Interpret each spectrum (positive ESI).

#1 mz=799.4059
89.0578:3 103.0706:3 124.0388:3 139.0752:3 149.1339:9 151.1119:3 159.1165:3 199.1425:3 291.1539:5 351.1759:10 359.2985:3 369.2429:3 408.2021:3 409.2244:3 411.2015:100[C21H31O8+] 412.2025:34 425.2196:4 485.7071:3 621.4151:6 701.4738:3 703.4267:4 719.4520:3 757.3334:3 795.5091:6 796.4316:3 796.5087:5 797.3182:7 797.4680:4
Ion C38H64NaO16+, likely [2M+Na]+ of C19H32O8; structure open. Likely class: Carboxylic acids and derivatives. This ion alone may not settle the call. Retention time: 317 s.

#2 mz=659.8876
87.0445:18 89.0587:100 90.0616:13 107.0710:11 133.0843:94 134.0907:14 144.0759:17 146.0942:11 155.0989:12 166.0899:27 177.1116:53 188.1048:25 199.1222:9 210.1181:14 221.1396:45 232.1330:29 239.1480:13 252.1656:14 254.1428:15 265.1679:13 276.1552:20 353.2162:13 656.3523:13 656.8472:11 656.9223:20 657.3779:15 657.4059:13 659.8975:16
By mass alone: 144.0759 C5H10N3O2+, 107.0710 C4H11O3+, 89.0587 C4H9O2+, 87.0445 C4H7O2+. No formula scored well. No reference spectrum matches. Retention time: 226 s.

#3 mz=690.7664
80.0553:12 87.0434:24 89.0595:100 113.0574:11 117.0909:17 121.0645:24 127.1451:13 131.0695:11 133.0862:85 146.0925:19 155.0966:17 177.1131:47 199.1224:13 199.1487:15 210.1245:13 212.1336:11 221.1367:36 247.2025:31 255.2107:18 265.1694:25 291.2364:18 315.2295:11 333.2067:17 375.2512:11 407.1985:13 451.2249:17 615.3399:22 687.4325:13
By mass alone: 89.0595 C4H9O2+, 87.0434 C4H7O2+. No formula scored well. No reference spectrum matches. Retention time: 368 s.

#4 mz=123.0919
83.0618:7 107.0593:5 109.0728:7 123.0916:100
Ion C7H11N2+, likely [M+H]+ of C7H10N2; structure open. Retention time: 623 s.

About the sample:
Source: Homo sapiens
Mass spectrometer: maXis impact HD
Study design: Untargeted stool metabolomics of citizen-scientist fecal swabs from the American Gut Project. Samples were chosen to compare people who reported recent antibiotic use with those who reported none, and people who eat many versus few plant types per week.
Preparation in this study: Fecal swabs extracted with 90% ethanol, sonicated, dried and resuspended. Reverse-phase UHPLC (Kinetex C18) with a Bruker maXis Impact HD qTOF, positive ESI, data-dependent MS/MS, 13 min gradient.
Extract: 90% ethanol-water
Method: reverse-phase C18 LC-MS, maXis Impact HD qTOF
Material: stool (fecal swab)
Study: American Gut Phase 1 - Metabolomics
Tags: human, stool, fecal, metabolome
